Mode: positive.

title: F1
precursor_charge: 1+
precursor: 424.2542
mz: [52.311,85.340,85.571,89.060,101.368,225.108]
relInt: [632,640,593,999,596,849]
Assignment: Best ion formula, uncertain: C19H38NO9+. Another ion of the same compound would help confirm this. Some main peaks are unassigned, so the spectrum may be mixed. Retention time: 410 s. Energy setting: 30.

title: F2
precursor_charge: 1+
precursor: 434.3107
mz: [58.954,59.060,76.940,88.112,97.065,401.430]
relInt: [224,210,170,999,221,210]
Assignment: Low-mass fragments fit 97.065 C6H9O+, 88.112 C5H14N+, 59.060 C2H7N2+. Ranked ion formulas (unconfirmed): C22H44NO7+ (45% of fragment height). The spectrum may be mixed. Retention time: 411 s. Energy setting: 30.

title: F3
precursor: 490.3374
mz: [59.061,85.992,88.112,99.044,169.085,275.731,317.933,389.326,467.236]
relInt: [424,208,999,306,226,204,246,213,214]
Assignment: Low-mass fragments fit 99.044 C5H7O2+, 88.112 C5H14N+, 59.061 C2H7N2+. The spectrum may be mixed. Retention time: 413 s. Energy setting: 30.

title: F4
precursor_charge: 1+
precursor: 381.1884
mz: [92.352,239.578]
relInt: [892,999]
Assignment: Best ion formula, uncertain: C18H30NaO7+. Another ion of the same compound would help confirm this. Some main peaks are unassigned, so the spectrum may be mixed. Retention time: 413 s. Energy setting: 30.

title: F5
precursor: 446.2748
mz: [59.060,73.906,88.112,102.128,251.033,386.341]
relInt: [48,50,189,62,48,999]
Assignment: Low-mass fragments fit 102.128 C6H16N+, 88.112 C5H14N+. The spectrum may be mixed. Retention time: 415 s. Energy setting: 30.

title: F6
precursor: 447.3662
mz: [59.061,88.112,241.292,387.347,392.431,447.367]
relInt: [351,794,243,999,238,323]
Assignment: Best ion formula, uncertain: C28H48NO3+. The selected precursor is its M+1 isotope peak. The spectrum may be mixed. Retention time: 419 s. Energy setting: 30.

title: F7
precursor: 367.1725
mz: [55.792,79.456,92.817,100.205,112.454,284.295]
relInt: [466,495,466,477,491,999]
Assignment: Best ion formula, uncertain: C17H28NaO7+. Another ion of the same compound would help confirm this. Some main peaks are unassigned, so the spectrum may be mixed. The spectrum may be mixed. Retention time: 420 s. Energy setting: 30.

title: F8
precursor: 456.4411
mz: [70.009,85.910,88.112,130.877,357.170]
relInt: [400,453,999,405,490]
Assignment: Ion formula C28H58NO3+; adduct and structure open. Some main peaks are unassigned, so the spectrum may be mixed. The spectrum may be mixed. Retention time: 422 s. Energy setting: 30.

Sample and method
Species: Caenorhabditis elegans
MS platform: Thermo Orbitrap ID-X Tribrid
Genotype: osm-8(dr170) mutant
Medium: NGM plates with OP50, 51 mM NaCl
Material: whole worms (day 1 adults)
Time: day 1 adult
Method: positive mode lipidomics, C18
Sample: sample source: C.Elegans tissue
Data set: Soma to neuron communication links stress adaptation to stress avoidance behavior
